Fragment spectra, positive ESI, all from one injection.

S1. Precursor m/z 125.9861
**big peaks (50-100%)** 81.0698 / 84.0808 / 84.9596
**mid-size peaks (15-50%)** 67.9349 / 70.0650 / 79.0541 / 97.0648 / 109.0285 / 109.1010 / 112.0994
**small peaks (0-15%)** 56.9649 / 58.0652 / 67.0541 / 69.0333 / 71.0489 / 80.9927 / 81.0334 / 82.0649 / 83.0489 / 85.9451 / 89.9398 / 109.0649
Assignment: No confident match or formula. Retention time: 2.0 min.

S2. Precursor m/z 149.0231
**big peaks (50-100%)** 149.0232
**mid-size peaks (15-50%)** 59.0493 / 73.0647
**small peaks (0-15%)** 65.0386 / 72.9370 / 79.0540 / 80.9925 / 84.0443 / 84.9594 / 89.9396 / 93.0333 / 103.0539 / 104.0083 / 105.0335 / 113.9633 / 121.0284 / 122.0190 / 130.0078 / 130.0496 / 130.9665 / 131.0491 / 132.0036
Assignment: Tentative composition C8H5O3+. A better scan would help confirm this. Retention time: 2.0 min.

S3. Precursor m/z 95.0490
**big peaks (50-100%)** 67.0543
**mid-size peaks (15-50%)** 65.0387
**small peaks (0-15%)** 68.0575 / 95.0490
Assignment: Likely formula C6H6O ([M+H]+, ion C6H7O+). Confidence 0.78. Retention time: 2.0 min.
Peak formulas, by exact mass: 95.0490 precursor; 67.0543 C5H7+ loss of CO; 65.0387 C5H5+ loss of CH2O

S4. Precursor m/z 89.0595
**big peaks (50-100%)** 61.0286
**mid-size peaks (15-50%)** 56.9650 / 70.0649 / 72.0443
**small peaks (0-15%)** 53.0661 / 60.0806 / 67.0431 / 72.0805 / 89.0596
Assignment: Neutral losses: C2H4 to 61.0286. Fragments with one fitting formula: 61.0286 C2H5O2+. Retention time: 2.0 min.

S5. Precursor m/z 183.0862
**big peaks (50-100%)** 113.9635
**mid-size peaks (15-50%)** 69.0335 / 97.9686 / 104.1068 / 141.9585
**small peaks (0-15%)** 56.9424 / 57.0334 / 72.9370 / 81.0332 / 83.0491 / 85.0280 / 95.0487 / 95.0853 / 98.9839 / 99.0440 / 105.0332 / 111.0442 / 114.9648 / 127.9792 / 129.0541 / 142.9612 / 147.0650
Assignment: Ion formula C6H15O6+; adduct and structure open. Much of the strong signal is not assigned to this ion. Retention time: 2.0 min.

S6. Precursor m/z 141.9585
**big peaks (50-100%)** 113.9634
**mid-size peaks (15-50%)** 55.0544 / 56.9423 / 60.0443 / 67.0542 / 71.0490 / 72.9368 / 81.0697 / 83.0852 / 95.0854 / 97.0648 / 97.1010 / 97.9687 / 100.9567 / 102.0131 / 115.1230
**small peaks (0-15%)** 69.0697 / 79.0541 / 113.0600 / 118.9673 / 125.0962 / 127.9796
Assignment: Probably not a sample metabolite as such: iron adduct ion, FeC3H4NO2+. Confidence 0.97. Retention time: 2.0 min.

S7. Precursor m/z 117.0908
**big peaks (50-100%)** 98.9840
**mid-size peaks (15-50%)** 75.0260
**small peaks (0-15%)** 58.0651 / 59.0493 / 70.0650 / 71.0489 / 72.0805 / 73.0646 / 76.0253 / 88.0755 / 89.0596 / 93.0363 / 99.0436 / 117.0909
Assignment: Likely formula C6H12O2 ([M+H]+, ion C6H13O2+). Much of the strong signal is not assigned to this ion. Retention time: 2.0 min.

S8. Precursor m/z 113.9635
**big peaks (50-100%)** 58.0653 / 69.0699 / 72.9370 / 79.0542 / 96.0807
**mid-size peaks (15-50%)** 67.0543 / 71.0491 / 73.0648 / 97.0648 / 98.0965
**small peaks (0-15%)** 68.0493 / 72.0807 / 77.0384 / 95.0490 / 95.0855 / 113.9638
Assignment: Not annotated. Retention time: 2.0 min.

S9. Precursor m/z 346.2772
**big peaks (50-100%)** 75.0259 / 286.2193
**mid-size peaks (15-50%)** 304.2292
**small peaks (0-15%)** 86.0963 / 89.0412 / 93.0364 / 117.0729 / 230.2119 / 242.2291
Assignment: Formula candidates: C19H40NO2S+, score 0.25. Neutral losses: C3H6 to 304.2292. Retention time: 2.0 min.

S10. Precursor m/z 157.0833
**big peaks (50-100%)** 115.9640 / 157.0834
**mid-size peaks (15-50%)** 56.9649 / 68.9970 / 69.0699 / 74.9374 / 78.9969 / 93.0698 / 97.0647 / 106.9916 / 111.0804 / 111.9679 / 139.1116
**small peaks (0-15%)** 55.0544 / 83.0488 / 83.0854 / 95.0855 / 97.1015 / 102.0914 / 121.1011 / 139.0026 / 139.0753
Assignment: Tentative composition C6H14NaO3+. A better scan would help confirm this. Much of the strong signal is not assigned to this ion. Retention time: 2.0 min.

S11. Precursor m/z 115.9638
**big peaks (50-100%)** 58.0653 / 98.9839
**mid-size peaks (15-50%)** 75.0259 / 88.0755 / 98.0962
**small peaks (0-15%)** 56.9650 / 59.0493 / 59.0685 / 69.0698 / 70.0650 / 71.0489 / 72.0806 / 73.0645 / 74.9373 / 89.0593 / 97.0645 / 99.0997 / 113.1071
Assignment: Not annotated. Retention time: 2.1 min.

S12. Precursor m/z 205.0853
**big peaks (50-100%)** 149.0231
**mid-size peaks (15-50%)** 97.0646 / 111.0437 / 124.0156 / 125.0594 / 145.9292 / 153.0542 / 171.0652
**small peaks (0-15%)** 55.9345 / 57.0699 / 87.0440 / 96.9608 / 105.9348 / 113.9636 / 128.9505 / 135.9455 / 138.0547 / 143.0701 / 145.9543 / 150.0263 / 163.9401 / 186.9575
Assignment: [M+H-H2O]+ of C12H14O4; a weak lead is Monobutyl phthalate, CCCCOC(=O)c1ccccc1C(=O)O or something close to it. Confidence 0.52. Retention time: 2.1 min.
Possible structures for C12H14O4 [M+H-H2O]+ (probability): Monobutyl phthalate, CCCCOC(=O)c1ccccc1C(=O)O: 0.47; Diethyl phthalate, CCOC(=O)c1ccccc1C(=O)OCC: 0.10; not listed: 0.43
Peak formulas, by exact mass: 153.0542 C8H9O3+ loss of C4H4; 149.0231 C8H5O3+ loss of C4H8; 125.0594 C7H9O2+ loss of C5H4O; 124.0156 C6H4O3+•; 111.0437 C6H7O2+ loss of C6H6O; 97.0646 C6H9O+ loss of C6H4O2; 57.0699 C4H9+ loss of C8H4O3

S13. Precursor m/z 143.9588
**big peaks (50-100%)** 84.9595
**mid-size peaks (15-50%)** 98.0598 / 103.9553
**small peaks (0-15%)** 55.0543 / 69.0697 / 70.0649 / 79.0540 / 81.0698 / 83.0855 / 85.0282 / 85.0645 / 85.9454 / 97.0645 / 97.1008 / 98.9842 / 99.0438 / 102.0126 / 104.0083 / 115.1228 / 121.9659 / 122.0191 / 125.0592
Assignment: Unknown. Retention time: 2.1 min.

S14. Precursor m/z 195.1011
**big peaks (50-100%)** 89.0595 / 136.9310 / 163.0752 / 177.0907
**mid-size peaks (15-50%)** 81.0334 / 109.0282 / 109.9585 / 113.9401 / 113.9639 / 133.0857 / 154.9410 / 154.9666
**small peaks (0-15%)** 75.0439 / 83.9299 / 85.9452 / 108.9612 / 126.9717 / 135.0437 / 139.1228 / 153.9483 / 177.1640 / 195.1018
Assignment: Likely formula C11H14O3 ([M+H]+, ion C11H15O3+). Confidence 0.89. Retention time: 2.1 min.
Peak formulas, by exact mass: 195.1018 precursor; 177.0907 C11H13O2+ loss of H2O; 163.0752 C10H11O2+ loss of CH4O; 135.0437 C8H7O2+ loss of C3H8O; 109.0282 C6H5O2+ loss of C5H10O; 81.0334 C5H5O+ loss of C6H10O2; 75.0439 C3H7O2+ loss of C8H8O

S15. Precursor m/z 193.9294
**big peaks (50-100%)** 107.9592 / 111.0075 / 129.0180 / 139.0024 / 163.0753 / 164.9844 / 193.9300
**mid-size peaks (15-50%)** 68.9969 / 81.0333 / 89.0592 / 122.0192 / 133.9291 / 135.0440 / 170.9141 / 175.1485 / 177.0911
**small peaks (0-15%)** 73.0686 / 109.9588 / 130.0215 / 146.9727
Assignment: Unassigned. Retention time: 2.1 min.

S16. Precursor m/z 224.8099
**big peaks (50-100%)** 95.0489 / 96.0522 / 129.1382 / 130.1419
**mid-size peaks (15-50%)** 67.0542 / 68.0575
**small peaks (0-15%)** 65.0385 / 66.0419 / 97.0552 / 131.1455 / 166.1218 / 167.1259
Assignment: No annotation. Retention time: 2.1 min.

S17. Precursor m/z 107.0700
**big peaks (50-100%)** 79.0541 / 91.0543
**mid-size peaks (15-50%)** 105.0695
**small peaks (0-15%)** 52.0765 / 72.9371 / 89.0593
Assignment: Ion formula C4H11O3+; adduct and structure open. Much of the strong signal is not assigned to this ion. Retention time: 2.1 min.

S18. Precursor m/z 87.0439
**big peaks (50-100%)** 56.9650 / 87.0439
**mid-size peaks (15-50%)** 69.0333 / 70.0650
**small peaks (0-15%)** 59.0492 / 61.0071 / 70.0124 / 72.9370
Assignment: Neutral losses: H2O to 69.0333. Fragments with one fitting formula: 69.0333 C4H5O+, 59.0492 C3H7O+. Retention time: 2.1 min.

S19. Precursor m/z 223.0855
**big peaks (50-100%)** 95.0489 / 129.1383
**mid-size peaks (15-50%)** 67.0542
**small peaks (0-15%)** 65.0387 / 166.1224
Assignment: Fragments with one fitting formula: 95.0489 C6H7O+, 67.0542 C5H7+. Retention time: 2.1 min.

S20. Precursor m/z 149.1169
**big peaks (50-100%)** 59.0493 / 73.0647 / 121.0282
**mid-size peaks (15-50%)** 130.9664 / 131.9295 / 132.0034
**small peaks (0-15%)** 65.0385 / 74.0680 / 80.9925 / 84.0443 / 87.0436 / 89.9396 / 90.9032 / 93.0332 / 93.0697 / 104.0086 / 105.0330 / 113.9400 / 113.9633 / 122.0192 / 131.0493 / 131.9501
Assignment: Likely formula C7H16O3 ([M+H]+, ion C7H17O3+). Retention time: 2.1 min.

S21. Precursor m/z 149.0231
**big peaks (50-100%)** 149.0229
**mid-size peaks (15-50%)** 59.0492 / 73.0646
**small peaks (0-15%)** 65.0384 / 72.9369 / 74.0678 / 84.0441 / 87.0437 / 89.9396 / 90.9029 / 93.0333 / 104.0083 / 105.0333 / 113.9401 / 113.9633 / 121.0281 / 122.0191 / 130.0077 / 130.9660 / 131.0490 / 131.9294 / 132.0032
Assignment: Tentative composition C8H5O3+. May be an in-source fragment. Retention time: 2.2 min.

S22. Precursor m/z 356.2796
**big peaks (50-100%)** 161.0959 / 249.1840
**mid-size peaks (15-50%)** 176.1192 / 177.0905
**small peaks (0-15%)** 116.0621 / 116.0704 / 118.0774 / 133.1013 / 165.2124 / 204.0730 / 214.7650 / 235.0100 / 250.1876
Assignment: Tentatively 1,4-bis(2-tert-butylperoxypropan-2-yl)benzene, CC(C)(C)OOC(C)(C)c1ccc(C(C)(C)OOC(C)(C)C)cc1 (C20H34O4, [M+NH4]+). Confidence 0.56. Retention time: 2.2 min.
Possible structures for C20H34O4 [M+NH4]+ (probability): 1,4-bis(2-tert-butylperoxypropan-2-yl)benzene, CC(C)(C)OOC(C)(C)c1ccc(C(C)(C)OOC(C)(C)C)cc1: 0.56; not listed: 0.44
Peak formulas, by exact mass: 177.0905 C11H13O2+ loss of C9H25NO2; 176.1192 C12H16O+•; 161.0959 C11H13O+ loss of C9H25NO3; 118.0774 C9H10+•

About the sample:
Organisms in the study include: Aspergillaceae sp., Meruliaceae sp.
Instrument: Q Exactive Plus
Method: reverse phase LC-MS/MS, Q Exactive Plus
Extract: ethanol swab extract
Material: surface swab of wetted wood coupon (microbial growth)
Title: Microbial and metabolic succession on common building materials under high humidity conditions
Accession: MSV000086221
